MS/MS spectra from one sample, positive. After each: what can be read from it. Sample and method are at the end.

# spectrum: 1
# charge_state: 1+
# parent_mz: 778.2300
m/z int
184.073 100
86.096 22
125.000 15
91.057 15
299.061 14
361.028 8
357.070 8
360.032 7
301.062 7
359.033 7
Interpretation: Likely siloxane background ion. This scan alone may not settle the call. Estimated probability 0.93. It comes off at 22.8 min.

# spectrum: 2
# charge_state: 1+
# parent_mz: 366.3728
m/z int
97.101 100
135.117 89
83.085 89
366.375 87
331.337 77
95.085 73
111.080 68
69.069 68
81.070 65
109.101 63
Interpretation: Ion C24H48NO+, likely [M+H]+ of C24H47NO; structure open. Estimated probability 0.81. It comes off at 23.0 min.
Peaks:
- 366.375 = C24H48NO+ (precursor)
- 135.117 = C10H15+
- 111.080 = C7H11O+
- 109.101 = C8H13+
- 97.101 = C7H13+
- 95.085 = C7H11+
- 83.085 = C6H11+
- 81.070 = C6H9+
- 69.069 = C5H9+

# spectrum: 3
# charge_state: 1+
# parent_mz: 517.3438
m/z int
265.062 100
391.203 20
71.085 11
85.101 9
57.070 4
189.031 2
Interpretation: Tentative composition C31H50O4P+. Class: Organic phosphoric acids and derivatives. Estimated probability 0.88. It comes off at 23.0 min.
Peaks:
- 391.203 = C22H32O4P+
- 265.062 = C13H14O4P+
- 85.101 = C6H13+
- 71.085 = C5H11+

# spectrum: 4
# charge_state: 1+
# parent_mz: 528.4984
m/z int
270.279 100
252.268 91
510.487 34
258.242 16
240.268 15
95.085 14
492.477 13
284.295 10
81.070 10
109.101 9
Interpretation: Ion C32H66NO4+, likely [M+H]+ of C32H65NO4; structure open. Estimated probability 0.99. It comes off at 23.0 min.
Peaks:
- 510.487 = C32H64NO3+ (H2O lost)
- 492.477 = C32H62NO2+ (2 H2O lost)
- 284.295 = C18H38NO+
- 270.279 = C17H36NO+
- 258.242 = C15H32NO2+
- 252.268 = C17H34N+
- 240.268 = C16H34N+
- 109.101 = C8H13+
- 95.085 = C7H11+
- 81.070 = C6H9+

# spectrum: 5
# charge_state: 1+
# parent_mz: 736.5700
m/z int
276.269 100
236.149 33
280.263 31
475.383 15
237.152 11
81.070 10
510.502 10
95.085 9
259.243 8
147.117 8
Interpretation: Ion C43H78NO8+, likely [M+H]+ of C43H77NO8; structure open. Estimated probability 0.79. It comes off at 23.1 min.
Peaks:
- 510.502 = C36H64N+
- 280.263 = C18H34NO+
- 276.269 = C19H34N+
- 259.243 = C19H31+
- 236.149 = C10H22NO5+
- 147.117 = C11H15+
- 95.085 = C7H11+
- 81.070 = C6H9+

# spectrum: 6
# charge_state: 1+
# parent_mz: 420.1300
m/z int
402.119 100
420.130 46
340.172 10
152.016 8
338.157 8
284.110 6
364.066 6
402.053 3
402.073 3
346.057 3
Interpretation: Ion C21H26NO4S2+, likely [M+H]+ of C21H25NO4S2; structure open. Estimated probability 0.77. It comes off at 23.1 min.
Peaks:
- 420.130 = C21H26NO4S2+ (precursor)
- 402.119 = C21H24NO3S2+ (H2O lost)
- 364.066 = C17H18NO4S2+ (C4H8 lost)
- 340.172 = C21H26NOS+ (SO3 lost)
- 338.157 = C21H24NOS+ (H2O3S lost)
- 284.110 = C17H18NOS+
- 152.016 = C7H6NOS+

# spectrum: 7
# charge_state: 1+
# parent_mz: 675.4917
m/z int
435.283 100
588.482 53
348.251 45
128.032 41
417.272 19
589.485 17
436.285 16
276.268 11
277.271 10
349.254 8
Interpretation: Ion C37H68N2NaO7+, likely [M+Na]+ of C37H68N2O7; structure open. Estimated probability 0.90. It comes off at 23.2 min.
Chance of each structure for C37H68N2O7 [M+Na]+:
- 0.45 CC(C)CCCCCCCC=CCCC(=O)OC(CCCCCCCCCCCC(C)C)CC(=O)NCC(=O)NC(CO)C(=O)O
- 0.10 CCCCCC=CCCCCCCCC(=O)OC(CCCCCCCC)CCCCCCCC(=O)NCC(=O)NC(CO)C(=O)O
- 0.03 CCCCCC=CCCCCCCCC(=O)OC(CCCCCCC)CCCCCCCCC(=O)NCC(=O)NC(CO)C(=O)O (in silico)
- 0.42 not listed
Peaks:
- 588.482 = C33H66NO7+ (C4H2NNa lost)
- 435.283 = C22H40N2NaO5+
- 417.272 = C22H38N2NaO4+
- 348.251 = C19H35NNaO3+
- 276.268 = C19H34N+
- 128.032 = C3H7NNaO3+

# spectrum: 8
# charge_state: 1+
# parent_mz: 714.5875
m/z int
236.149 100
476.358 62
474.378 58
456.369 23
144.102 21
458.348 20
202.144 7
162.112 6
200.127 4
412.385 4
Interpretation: Tentative composition C41H80NO8+. It comes off at 23.2 min.
Peaks:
- 476.358 = C25H50NO7+
- 474.378 = C26H52NO6+
- 458.348 = C25H48NO6+
- 456.369 = C26H50NO5+
- 236.149 = C10H22NO5+
- 202.144 = C10H20NO3+
- 200.127 = C10H18NO3+
- 162.112 = C7H16NO3+
- 144.102 = C7H14NO2+

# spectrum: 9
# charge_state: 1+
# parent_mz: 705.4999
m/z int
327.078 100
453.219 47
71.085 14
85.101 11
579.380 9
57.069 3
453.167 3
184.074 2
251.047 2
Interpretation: Tentative composition C45H70O4P+. Class: Organic phosphoric acids and derivatives. Estimated probability 0.67. It comes off at 23.2 min.
Chance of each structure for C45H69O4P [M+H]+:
- 0.09 tris(2-nonylphenyl) phosphate, CCCCCCCCCc1ccccc1OP(=O)(Oc1ccccc1CCCCCCCCC)Oc1ccccc1CCCCCCCCC
- 0.07 tris[2-(7-methyloctyl)phenyl] phosphate, CC(C)CCCCCCc1ccccc1OP(=O)(Oc1ccccc1CCCCCCC(C)C)Oc1ccccc1CCCCCCC(C)C
- 0.07 tris(4-nonylphenyl) phosphate, CCCCCCCCCc1ccc(OP(=O)(Oc2ccc(CCCCCCCCC)cc2)Oc2ccc(CCCCCCCCC)cc2)cc1
- 0.04 CCCCCCC(C)(C)c1ccc(OP(=O)(Oc2ccc(C(C)(C)CCCCCC)cc2)Oc2ccc(C(C)(C)CCCCCC)cc2)cc1 (in silico)
- 0.73 not listed
Peaks:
- 453.219 = C27H34O4P+
- 327.078 = C18H16O4P+
- 85.101 = C6H13+
- 71.085 = C5H11+

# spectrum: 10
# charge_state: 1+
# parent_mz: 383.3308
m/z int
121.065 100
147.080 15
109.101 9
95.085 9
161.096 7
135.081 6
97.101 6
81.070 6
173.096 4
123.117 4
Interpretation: Ion formula C27H43O+; adduct and structure open. This scan alone may not settle the call. Estimated probability 0.91. It comes off at 23.3 min.
Peaks:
- 173.096 = C12H13O+
- 161.096 = C11H13O+
- 147.080 = C10H11O+
- 135.081 = C9H11O+
- 123.117 = C9H15+
- 121.065 = C8H9O+
- 109.101 = C8H13+
- 97.101 = C7H13+
- 95.085 = C7H11+
- 81.070 = C6H9+

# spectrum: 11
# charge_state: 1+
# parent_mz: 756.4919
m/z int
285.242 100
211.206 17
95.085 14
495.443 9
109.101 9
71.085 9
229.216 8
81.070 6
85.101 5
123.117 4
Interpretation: Likely the lipid SQDG 28:0 (C37H70O12S, [M+NH4]+). Estimated probability 0.87. It comes off at 23.5 min.
Peaks:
- 285.242 = C17H33O3+
- 229.216 = C14H29O2+
- 211.206 = C14H27O+
- 123.117 = C9H15+
- 109.101 = C8H13+
- 95.085 = C7H11+
- 85.101 = C6H13+
- 81.070 = C6H9+
- 71.085 = C5H11+

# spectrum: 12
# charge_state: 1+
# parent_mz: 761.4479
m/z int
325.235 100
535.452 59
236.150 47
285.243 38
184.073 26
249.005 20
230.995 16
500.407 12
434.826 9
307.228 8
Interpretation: Ion C37H70NaO12S+, likely [M+Na]+ of C37H70O12S; structure open. This scan alone may not settle the call. Estimated probability 0.87. It comes off at 23.6 min.
Peaks:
- 535.452 = C32H64NaO2S+
- 325.235 = C17H34NaO4+
- 285.243 = C17H33O3+
- 249.005 = C8H9O7S+
- 230.995 = C8H7O6S+
- 184.073 = C9H12O4+•

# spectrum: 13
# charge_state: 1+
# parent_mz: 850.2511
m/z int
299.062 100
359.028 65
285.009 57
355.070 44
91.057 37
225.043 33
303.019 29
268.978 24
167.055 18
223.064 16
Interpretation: Likely siloxane background ion. Estimated probability 0.95. It comes off at 23.6 min.

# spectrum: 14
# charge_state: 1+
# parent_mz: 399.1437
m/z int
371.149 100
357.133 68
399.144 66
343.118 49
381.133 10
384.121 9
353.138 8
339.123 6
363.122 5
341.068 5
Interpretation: Ion C22H23O7+, likely [M+H]+ of C22H22O7; structure open. Estimated probability 0.73. It comes off at 23.7 min.
Peaks:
- 399.144 = C22H23O7+ (precursor)
- 381.133 = C22H21O6+ (H2O lost)
- 371.149 = C21H23O6+ (CO lost)
- 363.122 = C22H19O5+ (2 H2O lost)
- 357.133 = C20H21O6+ (C2H2O lost)
- 353.138 = C21H21O5+ (CH2O2 lost)
- 343.118 = C19H19O6+ (C3H4O lost)
- 339.123 = C20H19O5+ (C2H4O2 lost)

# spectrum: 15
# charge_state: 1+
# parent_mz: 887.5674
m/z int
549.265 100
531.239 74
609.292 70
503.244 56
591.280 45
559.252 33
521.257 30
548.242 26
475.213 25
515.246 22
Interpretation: Tentative composition C55H75N4O6+. It comes off at 23.8 min.

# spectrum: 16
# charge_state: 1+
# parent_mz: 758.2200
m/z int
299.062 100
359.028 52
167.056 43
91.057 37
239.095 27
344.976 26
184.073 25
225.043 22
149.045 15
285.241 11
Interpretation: Likely siloxane background ion. Estimated probability 0.95. It comes off at 24.0 min.

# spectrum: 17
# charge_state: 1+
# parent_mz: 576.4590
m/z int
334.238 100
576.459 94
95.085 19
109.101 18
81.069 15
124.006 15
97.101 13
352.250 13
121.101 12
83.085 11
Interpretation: Ion formula C33H63NNaO5+; adduct and structure open. This scan alone may not settle the call. It comes off at 24.1 min.

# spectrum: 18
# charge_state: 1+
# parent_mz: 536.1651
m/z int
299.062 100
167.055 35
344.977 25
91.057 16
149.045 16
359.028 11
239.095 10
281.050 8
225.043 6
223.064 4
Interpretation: Likely siloxane background ion. Estimated probability 0.95. It comes off at 24.1 min.

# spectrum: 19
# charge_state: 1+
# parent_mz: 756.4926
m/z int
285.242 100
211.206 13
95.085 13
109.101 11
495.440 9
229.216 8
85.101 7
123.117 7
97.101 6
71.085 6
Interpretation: Likely the lipid SQDG 28:0 (C37H70O12S, [M+NH4]+). Estimated probability 0.87. It comes off at 24.3 min.
Peaks:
- 495.440 = C31H59O4+
- 285.242 = C17H33O3+
- 229.216 = C14H29O2+
- 211.206 = C14H27O+
- 123.117 = C9H15+
- 109.101 = C8H13+
- 97.101 = C7H13+
- 95.085 = C7H11+
- 85.101 = C6H13+
- 71.085 = C5H11+

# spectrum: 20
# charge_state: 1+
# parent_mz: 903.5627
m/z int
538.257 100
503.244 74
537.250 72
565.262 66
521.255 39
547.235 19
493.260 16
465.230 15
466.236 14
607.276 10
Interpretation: Tentatively C=Cc1c(C)c2cc3nc(c4c5nc(cc6[nH]c(cc1[nH]2)c(C)c6CC)C(C)=C5C(=O)OC4(O)C(=O)OC)C(CCC(=O)OCC=C(C)CCCC(C)CCCC(C)CCCC(C)C)C3C or a related isomer (C55H74N4O7, [M+H]+). This scan alone may not settle the call. Estimated probability 0.55. It comes off at 24.4 min.
Chance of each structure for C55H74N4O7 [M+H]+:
- 0.55 C=Cc1c(C)c2cc3nc(c4c5nc(cc6[nH]c(cc1[nH]2)c(C)c6CC)C(C)=C5C(=O)OC4(O)C(=O)OC)C(CCC(=O)OCC=C(C)CCCC(C)CCCC(C)CCCC(C)C)C3C
- 0.45 not listed
Peaks:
- 537.250 = C32H33N4O4+
- 493.260 = C31H33N4O2+
- 466.236 = C31H32NO3+
- 465.230 = C31H31NO3+•

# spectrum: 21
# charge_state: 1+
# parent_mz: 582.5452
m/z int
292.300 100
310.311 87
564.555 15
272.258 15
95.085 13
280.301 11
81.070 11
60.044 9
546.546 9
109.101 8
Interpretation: Ion C36H72NO4+, likely [M+H]+ of C36H71NO4; structure open. Estimated probability 0.97. It comes off at 24.5 min.
Peaks:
- 310.311 = C20H40NO+
- 292.300 = C20H38N+
- 272.258 = C16H34NO2+
- 109.101 = C8H13+
- 95.085 = C7H11+
- 81.070 = C6H9+
- 60.044 = C2H6NO+

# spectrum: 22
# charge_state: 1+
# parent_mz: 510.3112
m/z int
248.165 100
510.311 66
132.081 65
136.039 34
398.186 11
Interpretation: Likely Cyasorb, CCCCCCCCOc1ccc(-c2nc(-c3ccc(C)cc3C)nc(-c3ccc(C)cc3C)n2)c(O)c1 (C33H39N3O2, [M+H]+). Estimated probability 0.82. It comes off at 24.6 min.
Chance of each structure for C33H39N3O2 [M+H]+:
- 0.82 Cyasorb, CCCCCCCCOc1ccc(-c2nc(-c3ccc(C)cc3C)nc(-c3ccc(C)cc3C)n2)c(O)c1
- 0.03 CCCCC(CC)COc1ccc(-c2nc(-c3ccc(C)cc3C)nc(-c3ccc(C)cc3C)n2)c(O)c1
- 0.15 not listed
Peaks:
- 510.311 = C33H40N3O2+ (precursor)
- 398.186 = C25H24N3O2+
- 248.165 = C15H22NO2+
- 136.039 = C7H6NO2+
- 132.081 = C9H10N+

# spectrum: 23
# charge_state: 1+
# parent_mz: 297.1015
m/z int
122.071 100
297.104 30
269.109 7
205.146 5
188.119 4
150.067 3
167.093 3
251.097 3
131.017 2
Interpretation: Tentative composition C12H17N4O3S+. Estimated probability 0.78. It comes off at 24.6 min.
Peaks:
- 297.104 = C12H17N4O3S+ (precursor)
- 205.146 = C11H17N4+ (CO3S lost)
- 188.119 = C11H14N3+
- 122.071 = C6H8N3+

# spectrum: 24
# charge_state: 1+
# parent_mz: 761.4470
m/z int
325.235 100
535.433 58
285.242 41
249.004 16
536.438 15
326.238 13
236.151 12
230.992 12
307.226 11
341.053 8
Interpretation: A weak lead: SQDG 28:0, C37H70O12S, [M+Na]+. Estimated probability 0.51. It comes off at 24.7 min.
Peaks:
- 535.433 = C31H60NaO5+
- 341.053 = C11H17O10S+
- 325.235 = C17H34NaO4+
- 307.226 = C19H31O3+
- 285.242 = C17H33O3+
- 249.004 = C6H10NaO7S+

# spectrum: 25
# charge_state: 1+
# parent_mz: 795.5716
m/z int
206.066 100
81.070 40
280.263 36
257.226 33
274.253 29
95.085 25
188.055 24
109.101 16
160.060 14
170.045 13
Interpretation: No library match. No confident formula. Low-mass fragments fit 170.045 C7H8NO4+, 160.060 C6H10NO4+, 109.101 C8H13+, 95.085 C7H11+, 81.070 C6H9+. It comes off at 24.8 min.

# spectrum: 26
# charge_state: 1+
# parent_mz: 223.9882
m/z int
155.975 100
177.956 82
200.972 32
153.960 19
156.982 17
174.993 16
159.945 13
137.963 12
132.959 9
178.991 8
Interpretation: Likely inorganic or metal-containing ion. Estimated probability 0.80. It comes off at 24.9 min.

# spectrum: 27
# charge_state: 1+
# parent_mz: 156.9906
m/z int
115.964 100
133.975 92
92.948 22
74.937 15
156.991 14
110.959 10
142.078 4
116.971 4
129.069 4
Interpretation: Likely inorganic or metal-containing ion. Estimated probability 0.80. It comes off at 24.9 min.

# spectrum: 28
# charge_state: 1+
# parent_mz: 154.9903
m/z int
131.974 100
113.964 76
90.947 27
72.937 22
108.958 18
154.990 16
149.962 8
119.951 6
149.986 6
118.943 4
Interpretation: Likely inorganic or metal-containing ion. Estimated probability 0.80. It comes off at 24.9 min.

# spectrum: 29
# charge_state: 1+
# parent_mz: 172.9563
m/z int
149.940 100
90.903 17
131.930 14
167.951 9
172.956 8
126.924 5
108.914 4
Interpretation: Likely inorganic or metal-containing ion. Estimated probability 0.80. It comes off at 25.0 min.

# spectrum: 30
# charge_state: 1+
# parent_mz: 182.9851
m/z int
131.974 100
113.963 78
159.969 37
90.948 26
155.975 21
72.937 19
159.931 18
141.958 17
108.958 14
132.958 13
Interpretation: Likely inorganic or metal-containing ion. Estimated probability 0.80. It comes off at 25.0 min.

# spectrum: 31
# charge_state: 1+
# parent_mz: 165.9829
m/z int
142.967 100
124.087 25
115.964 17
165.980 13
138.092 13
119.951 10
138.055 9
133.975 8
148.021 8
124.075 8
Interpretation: Likely inorganic or metal-containing ion. This scan alone may not settle the call. Estimated probability 0.78. It comes off at 25.0 min.

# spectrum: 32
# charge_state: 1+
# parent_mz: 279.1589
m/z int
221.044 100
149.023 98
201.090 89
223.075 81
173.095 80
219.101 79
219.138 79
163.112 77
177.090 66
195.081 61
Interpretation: Ion formula C16H23O4+; adduct and structure open. Estimated probability 1.00. It comes off at 25.1 min.
Peaks:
- 219.138 = C14H19O2+ (C2H4O2 lost)
- 219.101 = C13H15O3+ (C3H8O lost)
- 201.090 = C13H13O2+ (C3H10O2 lost)
- 195.081 = C14H11O+ (C2H12O3 lost)
- 177.090 = C11H13O2+
- 173.095 = C12H13O+
- 163.112 = C11H15O+
- 149.023 = C8H5O3+

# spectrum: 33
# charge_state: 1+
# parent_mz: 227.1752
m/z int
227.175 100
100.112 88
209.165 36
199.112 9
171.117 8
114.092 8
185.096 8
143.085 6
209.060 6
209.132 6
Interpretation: Ion formula C12H23N2O2+; adduct and structure open. This scan alone may not settle the call. Estimated probability 0.97. It comes off at 25.2 min.
Peaks:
- 227.175 = C12H23N2O2+ (precursor)
- 209.165 = C12H21N2O+ (H2O lost)
- 114.092 = C6H12NO+
- 100.112 = C6H14N+

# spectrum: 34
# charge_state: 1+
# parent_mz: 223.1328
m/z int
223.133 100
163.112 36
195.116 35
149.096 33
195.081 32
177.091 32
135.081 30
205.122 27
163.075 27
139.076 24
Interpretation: Ion C13H19O3+, likely [M+H]+ of C13H18O3; structure open. Estimated probability 0.72. It comes off at 25.2 min.
Chance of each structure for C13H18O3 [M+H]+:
- 0.07 CC1(C)CC(=O)C2=C(C1)OC1OCCCC21
- 0.03 CC1(C)CC(=O)C2=C(C1)OC1(C)OCCC21
- 0.90 not listed
Peaks:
- 223.133 = C13H19O3+ (precursor)
- 205.122 = C13H17O2+ (H2O lost)
- 177.091 = C11H13O2+ (C2H6O lost)
- 163.112 = C11H15O+ (C2H4O2 lost)
- 163.075 = C10H11O2+ (C3H8O lost)
- 149.096 = C10H13O+ (C3H6O2 lost)
- 139.076 = C8H11O2+ (C5H8O lost)
- 135.081 = C9H11O+ (C4H8O2 lost)

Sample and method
Source given for the study: environmental samples
Mass spectrometer: Q Exactive
Preparation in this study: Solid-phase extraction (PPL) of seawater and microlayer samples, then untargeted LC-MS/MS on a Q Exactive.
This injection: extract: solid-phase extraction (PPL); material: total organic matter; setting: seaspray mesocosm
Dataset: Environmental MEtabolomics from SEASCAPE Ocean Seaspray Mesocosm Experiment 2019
